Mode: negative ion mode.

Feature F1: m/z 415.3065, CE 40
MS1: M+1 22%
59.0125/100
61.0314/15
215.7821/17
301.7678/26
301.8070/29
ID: Ion formula probably C23H43O6-. A better scan would help confirm this. Elutes at 96 s.

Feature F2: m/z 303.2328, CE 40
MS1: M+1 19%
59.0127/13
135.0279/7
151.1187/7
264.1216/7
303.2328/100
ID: Composition C20H31O2-; not identified further. A better scan would help confirm this. Elutes at 96 s.

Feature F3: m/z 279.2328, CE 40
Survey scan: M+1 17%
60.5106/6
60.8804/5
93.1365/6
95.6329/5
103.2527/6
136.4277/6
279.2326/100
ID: Ion formula probably C18H31O2-. A better scan would help confirm this. Elutes at 90 s.

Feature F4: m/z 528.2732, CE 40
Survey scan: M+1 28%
59.0125/4
63.9226/3
78.9578/26
99.9479/3
132.0197/4
140.0107/16 C2H7NO4P-
196.0374/6 C5H11NO5P-
242.0437/10 C6H13NO7P-
259.2422/7 C19H31-
297.0934/3
301.7979/9
303.2332/100 C20H31O2-
528.2739/10 precursor
ID: Ion C26H43NO8P-, likely [M-H]- of C26H44NO8P; structure open. Class: Glycerophospholipids. Elutes at 87 s.
Possible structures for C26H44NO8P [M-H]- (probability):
- CCCCCC=CCC=CCC=CCC=CCCCC(=O)OC(COC=O)COP(=O)(O)OCCN (in silico) 12%
- CCCCCC=CCC=CCC=CCC=CCCCC(=O)OCC(COP(=O)(O)OCCN)OC=O (in silico) 6%
- something else 82%

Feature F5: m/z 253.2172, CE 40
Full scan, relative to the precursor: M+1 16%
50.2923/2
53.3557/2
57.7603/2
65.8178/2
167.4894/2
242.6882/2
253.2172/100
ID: Ion formula probably C16H29O2-. A better scan would help confirm this. Elutes at 95 s.

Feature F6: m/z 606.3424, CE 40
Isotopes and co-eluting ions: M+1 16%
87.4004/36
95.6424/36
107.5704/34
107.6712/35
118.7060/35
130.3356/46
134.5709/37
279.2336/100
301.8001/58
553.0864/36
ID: Ion C29H53NO10P-, likely [M+HCOO]- of C28H52NO8P; structure open. Some main peaks are unassigned, so the spectrum may be mixed. Elutes at 85 s.

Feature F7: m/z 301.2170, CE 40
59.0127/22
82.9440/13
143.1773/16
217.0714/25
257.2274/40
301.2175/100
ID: Ion formula probably C20H29O2-. Elutes at 100 s.

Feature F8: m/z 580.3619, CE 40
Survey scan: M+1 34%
59.0125/16
78.9579/5
124.9828/1
181.9918/1
242.0784/2
251.0106/1
281.2484/100 C18H33O2-
301.7933/4
506.3247/37 C25H49NO7P- loss of C3H6O2
ID: A weak lead: LPC 18:1, C26H52NO7P, [M+CH3COO]-. Elutes at 100 s.

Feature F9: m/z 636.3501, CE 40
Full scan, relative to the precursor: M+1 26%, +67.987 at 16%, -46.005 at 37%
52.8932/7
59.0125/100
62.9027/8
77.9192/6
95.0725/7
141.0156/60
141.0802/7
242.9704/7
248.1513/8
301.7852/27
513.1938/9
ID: Ion formula probably C30H55NO11P-. This ion alone may not settle the call. Elutes at 97 s.

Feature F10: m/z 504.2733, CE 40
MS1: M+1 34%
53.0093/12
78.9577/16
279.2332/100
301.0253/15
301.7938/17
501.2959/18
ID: Ranked ion formulas (unconfirmed): C24H43NO8P- (34% of fragment height). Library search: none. Elutes at 87 s.

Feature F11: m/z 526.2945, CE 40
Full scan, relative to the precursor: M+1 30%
61.0714/20
78.9585/26 O3P-
143.1272/18
289.7430/20
301.7883/36
329.2495/100
ID: A weak lead: LPE 22:5, C27H46NO7P, [M-H]-. Elutes at 91 s.

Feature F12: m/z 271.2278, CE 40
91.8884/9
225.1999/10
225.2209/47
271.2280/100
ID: Composition C16H31O3-; not identified further. A better scan would help confirm this. Elutes at 99 s.

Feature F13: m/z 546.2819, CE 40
59.0722/22
78.9580/85 O3P-
98.0116/24
152.9949/100
296.1224/27
301.7783/54
546.2827/57 precursor
ID: A weak lead: LPS 18:0, C24H48NO9P, [M+Na-2H]-. This ion alone may not settle the call. Elutes at 100 s.

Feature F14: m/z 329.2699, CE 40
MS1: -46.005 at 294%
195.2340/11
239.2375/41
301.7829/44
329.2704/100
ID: Ion formula probably C19H37O4-. Elutes at 99 s.

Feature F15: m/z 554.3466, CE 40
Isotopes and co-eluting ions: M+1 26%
59.0128/16 C2H3O2-
62.0146/5
78.9582/14 O3P-
84.8915/6
224.0691/7 C7H15NO5P-
255.2326/100 C16H31O2-
301.7723/6
480.3095/70 C23H47NO7P- loss of C3H6O2
ID: Likely the lipid LPC 16:0 (C24H50NO7P, [M+CH3COO]-). Elutes at 100 s.

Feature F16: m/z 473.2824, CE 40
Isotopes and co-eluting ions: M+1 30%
50.9944/1
70.1016/1
73.0002/1
205.1589/21 C14H21O-
301.7786/3
301.8116/2
363.2206/1
369.8834/2
396.8064/1
457.2512/14 C27H38O4P- loss of CH4
473.2822/100 precursor
ID: Ion formula probably C28H42O4P-. A better scan would help confirm this. Elutes at 92 s.
Possible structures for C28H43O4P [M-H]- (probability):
- CC(C)(C)CC(C)(C)c1ccc(OP(=O)(O)Oc2ccc(C(C)(C)CC(C)(C)C)cc2)cc1 25%
- bis(4-octylphenyl) hydrogen phosphate, CCCCCCCCc1ccc(OP(=O)(O)Oc2ccc(CCCCCCCC)cc2)cc1 7%
- bis(2,4-ditert-butylphenyl) hydrogen phosphate, CC(C)(C)c1ccc(OP(=O)(O)Oc2ccc(C(C)(C)C)cc2C(C)(C)C)c(C(C)(C)C)c1 5%
- bis(2,3-dibutylphenyl) hydrogen phosphate, CCCCc1cccc(OP(=O)(O)Oc2cccc(CCCC)c2CCCC)c1CCCC 4%
- something else 59%

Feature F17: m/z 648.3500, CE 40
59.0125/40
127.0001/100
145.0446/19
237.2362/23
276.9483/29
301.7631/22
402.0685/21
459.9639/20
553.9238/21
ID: Composition C29H56NNaO11P-; not identified further. This ion alone may not settle the call. Some main peaks are unassigned, so the spectrum may be mixed. Elutes at 99 s.

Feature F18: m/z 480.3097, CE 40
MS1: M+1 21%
78.9579/17
152.9950/3
168.0422/2
196.9783/2
224.0689/8 C7H15NO5P-
255.2326/100 C16H31O2-
255.2638/4
268.0309/2
301.7798/4
480.3100/26 precursor
ID: Ion C23H47NO7P-, likely [M-H]- of C23H48NO7P; structure open. Class: Glycerophospholipids. Elutes at 96 s.
Possible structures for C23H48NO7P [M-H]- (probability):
- CCCCCCCCCCCCCCCC(=O)OCC(O)COP(=O)(O)OCCN(C)C 30%
- something else 70%

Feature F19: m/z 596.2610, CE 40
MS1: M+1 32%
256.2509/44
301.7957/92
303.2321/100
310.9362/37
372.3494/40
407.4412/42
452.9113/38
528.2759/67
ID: Ion formula probably C27H44NNaO10P-. This ion alone may not settle the call. Some main peaks are unassigned, so the spectrum may be mixed. Elutes at 84 s.

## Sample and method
Species: Homo sapiens; Rickettsia parkeri
Instrument: Thermo Q Exactive HF hybrid Orbitrap
Sample: treatment: Rickettsia parkeri infection; strain: A549; time: 4 days; material: A549 cells
Project: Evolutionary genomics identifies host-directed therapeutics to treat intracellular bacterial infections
